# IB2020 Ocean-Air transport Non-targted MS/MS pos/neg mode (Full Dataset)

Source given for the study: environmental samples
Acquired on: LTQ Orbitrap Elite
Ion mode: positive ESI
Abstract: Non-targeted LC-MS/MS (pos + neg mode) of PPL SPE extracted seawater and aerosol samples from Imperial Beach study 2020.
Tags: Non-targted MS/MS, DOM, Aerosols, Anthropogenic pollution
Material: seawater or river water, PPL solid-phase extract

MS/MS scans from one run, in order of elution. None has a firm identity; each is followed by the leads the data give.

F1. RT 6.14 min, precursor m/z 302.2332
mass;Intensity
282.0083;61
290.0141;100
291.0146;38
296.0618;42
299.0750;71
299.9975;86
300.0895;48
Tentative composition C16H32NO4+. This scan alone may not settle the call.

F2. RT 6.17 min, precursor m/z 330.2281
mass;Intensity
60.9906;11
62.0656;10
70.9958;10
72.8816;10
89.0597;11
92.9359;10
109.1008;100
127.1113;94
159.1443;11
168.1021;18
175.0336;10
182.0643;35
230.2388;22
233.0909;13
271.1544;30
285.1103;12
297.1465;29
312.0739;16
Tentative composition C17H32NO5+. Confidence 0.88.
Fragment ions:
109.1008 C8H13+
127.1113 C8H15O+
168.1021 C9H14NO2+

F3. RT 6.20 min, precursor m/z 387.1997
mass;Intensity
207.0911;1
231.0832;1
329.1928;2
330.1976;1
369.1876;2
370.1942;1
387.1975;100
Tentative composition C17H32NaO8+. This ion alone may not settle the call. Confidence 0.75.
Fragment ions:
231.0832 C8H16NaO6+
329.1928 C15H30NaO6+ loss of C2H2O2
369.1876 C17H30NaO7+ loss of H2O
387.1975 C17H32NaO8+ (precursor)

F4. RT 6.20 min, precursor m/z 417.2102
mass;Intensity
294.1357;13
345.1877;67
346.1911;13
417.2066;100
C18H34NaO9+; most likely C18H34O9 as [M+Na]+. No structure assigned. Confidence 0.85.
Fragment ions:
345.1877 C15H30NaO7+ loss of C3H4O2
417.2066 C18H34NaO9+ (precursor)
Structure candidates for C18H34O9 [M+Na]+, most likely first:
18% C=CCOCCOCCOCCOCCOCCOCCOCCC(=O)O
82% none of these

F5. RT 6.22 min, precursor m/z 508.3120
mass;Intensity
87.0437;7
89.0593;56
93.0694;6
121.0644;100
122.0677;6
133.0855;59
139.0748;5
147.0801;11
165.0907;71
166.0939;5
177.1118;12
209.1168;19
Likely OCCOCCOCCOCCOCCOCCOCCOCCOCCOc1ccccc1 (C24H42O10, [M+NH4]+). Confidence 0.76.
Fragment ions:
87.0437 C4H7O2+
89.0593 C4H9O2+ (*CCOCCO)
93.0694 C7H9+
121.0644 C8H9O+ (*CCOc1ccccc1)
133.0855 C6H13O3+ (*CCOCCOCCO)
139.0748 C8H11O2+ (*OCCOc1ccccc1)
147.0801 C10H11O+
165.0907 C10H13O2+ (*CCOCCOc1ccccc1)
177.1118 C8H17O4+ (*CCOCCOCCOCCO)
209.1168 C12H17O3+ (*CCOCCOCCOc1ccccc1)
Structure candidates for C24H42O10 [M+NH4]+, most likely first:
76% OCCOCCOCCOCCOCCOCCOCCOCCOCCOc1ccccc1
24% none of these

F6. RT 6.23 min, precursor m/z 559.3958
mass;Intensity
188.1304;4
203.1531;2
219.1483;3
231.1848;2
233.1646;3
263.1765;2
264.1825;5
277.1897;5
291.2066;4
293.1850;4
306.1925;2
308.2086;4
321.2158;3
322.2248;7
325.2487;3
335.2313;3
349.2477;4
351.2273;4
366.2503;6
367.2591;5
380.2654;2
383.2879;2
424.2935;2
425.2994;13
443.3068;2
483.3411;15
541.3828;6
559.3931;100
Losses from the precursor: H2O to 541.3828.

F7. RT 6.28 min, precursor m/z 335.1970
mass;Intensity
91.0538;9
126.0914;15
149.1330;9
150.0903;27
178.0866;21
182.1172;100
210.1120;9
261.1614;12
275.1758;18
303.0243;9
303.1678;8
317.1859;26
C18H27N2O4+; most likely C18H26N2O4 as [M+H]+. No structure assigned. Confidence 0.83.
Fragment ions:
91.0538 C7H7+
126.0914 C7H12NO+
150.0903 C9H12NO+
178.0866 C10H12NO2+
182.1172 C10H16NO2+
210.1120 C11H16NO3+

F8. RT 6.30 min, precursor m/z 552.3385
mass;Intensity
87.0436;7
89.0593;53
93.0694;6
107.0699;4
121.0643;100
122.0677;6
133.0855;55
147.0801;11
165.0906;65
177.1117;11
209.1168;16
Likely OCCOCCOCCOCCOCCOCCOCCOCCOCCOCCOc1ccccc1 (C26H46O11, [M+NH4]+). Likely class: Phenol ethers. Confidence 0.74.
Fragment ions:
87.0436 C4H7O2+
89.0593 C4H9O2+ (*CCOCCO)
93.0694 C7H9+
107.0699 C4H11O3+ (*OCCOCCO)
121.0643 C8H9O+ (*CCOc1ccccc1)
133.0855 C6H13O3+ (*CCOCCOCCO)
147.0801 C10H11O+
165.0906 C10H13O2+ (*CCOCCOc1ccccc1)
177.1117 C8H17O4+ (*CCOCCOCCOCCO)
209.1168 C12H17O3+ (*CCOCCOCCOc1ccccc1)
Structure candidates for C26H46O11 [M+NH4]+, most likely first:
74% OCCOCCOCCOCCOCCOCCOCCOCCOCCOCCOc1ccccc1
26% none of these

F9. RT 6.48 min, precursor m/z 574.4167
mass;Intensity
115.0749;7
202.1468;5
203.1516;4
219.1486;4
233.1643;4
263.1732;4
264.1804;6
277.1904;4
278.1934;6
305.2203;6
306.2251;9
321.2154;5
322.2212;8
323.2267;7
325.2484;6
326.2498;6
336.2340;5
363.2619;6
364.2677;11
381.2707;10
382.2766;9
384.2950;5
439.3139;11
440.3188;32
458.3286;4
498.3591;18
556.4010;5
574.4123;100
Tentative composition C27H60NO11+. This scan alone may not settle the call.

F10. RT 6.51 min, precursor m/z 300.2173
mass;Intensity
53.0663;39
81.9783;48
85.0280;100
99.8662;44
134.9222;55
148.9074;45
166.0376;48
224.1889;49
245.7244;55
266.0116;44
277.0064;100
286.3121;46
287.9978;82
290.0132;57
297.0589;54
Tentative composition C16H30NO4+.

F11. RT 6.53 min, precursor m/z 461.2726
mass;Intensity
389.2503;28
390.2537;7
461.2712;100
C21H42NaO9+; most likely C21H42O9 as [M+Na]+. No structure assigned. Confidence 0.78.
Fragment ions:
389.2503 C18H38NaO7+ loss of C3H4O2
461.2712 C21H42NaO9+ (precursor)
Structure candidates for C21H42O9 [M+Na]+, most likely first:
24% CC(O)COC(C)COC(C)COC(C)COC(C)COC(C)COCCC(=O)O
11% CC(O)COC(C)COC(C)COC(C)COC(C)COC(C)COC(C)C(=O)O (in silico)
65% none of these

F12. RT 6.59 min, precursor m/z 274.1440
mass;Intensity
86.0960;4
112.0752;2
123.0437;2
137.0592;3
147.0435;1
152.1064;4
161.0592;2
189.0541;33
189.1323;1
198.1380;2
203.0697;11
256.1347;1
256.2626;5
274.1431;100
[M+H]+ of C16H19NO3; best candidate, uncertain: O=C(C=CC=Cc1ccc(O)c(O)c1)N1CCCCC1. Confidence 0.61.
Fragment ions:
86.0960 C5H12N+
112.0752 C6H10NO+
123.0437 C7H7O2+
137.0592 C8H9O2+
147.0435 C9H7O2+
152.1064 C9H14NO+
161.0592 C10H9O2+
189.0541 C11H9O3+ loss of C5H11N
203.0697 C12H11O3+ loss of C4H9N
274.1431 C16H20NO3+ (precursor)
Structure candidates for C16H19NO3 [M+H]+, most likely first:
61% O=C(C=CC=Cc1ccc(O)c(O)c1)N1CCCCC1
39% none of these

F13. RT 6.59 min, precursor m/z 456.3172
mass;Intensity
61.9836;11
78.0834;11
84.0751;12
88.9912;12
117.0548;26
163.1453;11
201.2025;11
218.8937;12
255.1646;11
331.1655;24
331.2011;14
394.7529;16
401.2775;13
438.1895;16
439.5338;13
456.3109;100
Composition C21H46NO9+; not identified further. This scan alone may not settle the call.

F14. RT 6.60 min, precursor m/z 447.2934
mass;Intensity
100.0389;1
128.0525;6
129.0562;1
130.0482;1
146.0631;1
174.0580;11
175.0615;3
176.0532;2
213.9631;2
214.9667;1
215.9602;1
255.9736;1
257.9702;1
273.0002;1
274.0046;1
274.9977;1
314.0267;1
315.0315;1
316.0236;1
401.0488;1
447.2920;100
Composition C21H44NaO8+; not identified further. This ion alone may not settle the call.

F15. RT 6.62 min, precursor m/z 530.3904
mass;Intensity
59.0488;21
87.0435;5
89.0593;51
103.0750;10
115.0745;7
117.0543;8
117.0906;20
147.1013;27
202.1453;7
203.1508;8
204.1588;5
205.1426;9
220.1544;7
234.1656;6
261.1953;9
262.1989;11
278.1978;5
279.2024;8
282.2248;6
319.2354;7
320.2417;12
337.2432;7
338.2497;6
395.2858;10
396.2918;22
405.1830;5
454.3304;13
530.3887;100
C25H56NO10+; most likely C25H52O10 as [M+NH4]+. No structure assigned. This scan alone may not settle the call. Confidence 0.90.
Fragment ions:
59.0488 C3H7O+
87.0435 C4H7O2+
89.0593 C4H9O2+
103.0750 C5H11O2+
115.0745 C6H11O2+
117.0543 C5H9O3+
117.0906 C6H13O2+
147.1013 C7H15O3+
204.1588 C10H22NO3+
205.1426 C10H21O4+
220.1544 C10H22NO4+
530.3887 C25H56NO10+ (precursor)
Structure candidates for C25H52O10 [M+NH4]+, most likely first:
10% CC(CO)OCC(C)OCC(C)OCC(C)OCC(C)OCC(C)OCC(C)OCCOCCO (in silico)
90% none of these

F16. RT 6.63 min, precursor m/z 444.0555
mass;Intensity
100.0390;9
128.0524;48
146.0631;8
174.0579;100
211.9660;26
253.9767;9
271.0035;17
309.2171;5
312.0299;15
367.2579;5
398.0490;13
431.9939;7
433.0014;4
Likely Cc1onc(-c2c(Cl)cccc2Cl)c1C(=O)NCC1NC(C(=O)O)C(C)(C)S1 (C18H19Cl2N3O4S, [M+H]+). Confidence 0.74.
Fragment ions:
100.0390 C4H6NO2+
128.0524 C6H10NS+
146.0631 C6H12NOS+
174.0579 C7H12NO2S+ (*CC1NC(C(=O)O)C(C)(C)S1)
211.9660 C9H4Cl2NO+
271.0035 C11H9Cl2N2O2+ (*NC(=O)c1c(-c2c(Cl)cccc2Cl)noc1C)
312.0299 C13H12Cl2N3O2+
Structure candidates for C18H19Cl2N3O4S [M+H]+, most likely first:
74% Cc1onc(-c2c(Cl)cccc2Cl)c1C(=O)NCC1NC(C(=O)O)C(C)(C)S1
26% none of these

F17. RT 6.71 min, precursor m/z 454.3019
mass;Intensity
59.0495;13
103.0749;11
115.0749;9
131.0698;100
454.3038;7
Tentative composition C21H44NO9+. Confidence 0.64.
Fragment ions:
59.0495 C3H7O+
103.0749 C5H11O2+
115.0749 C6H11O2+
131.0698 C6H11O3+
454.3038 C21H44NO9+ (precursor)

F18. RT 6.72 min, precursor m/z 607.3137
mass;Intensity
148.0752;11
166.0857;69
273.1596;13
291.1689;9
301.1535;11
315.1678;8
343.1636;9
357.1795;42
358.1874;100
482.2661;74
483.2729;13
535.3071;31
Tentative composition C33H43N4O7+. This scan alone may not settle the call. Confidence 0.87.
Fragment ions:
148.0752 C9H10NO+
166.0857 C9H12NO2+
273.1596 C16H21N2O2+
291.1689 C16H23N2O3+
301.1535 C17H21N2O3+
343.1636 C19H23N2O4+
357.1795 C20H25N2O4+
358.1874 C20H26N2O4+•

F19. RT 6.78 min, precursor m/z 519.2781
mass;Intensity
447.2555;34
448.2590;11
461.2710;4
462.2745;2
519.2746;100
C23H44NaO11+; most likely C23H44O11 as [M+Na]+. No structure assigned. This ion alone may not settle the call. Confidence 0.80.
Fragment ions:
447.2555 C20H40NaO9+ loss of C3H4O2
461.2710 C21H42NaO9+ loss of C2H2O2
519.2746 C23H44NaO11+ (precursor)
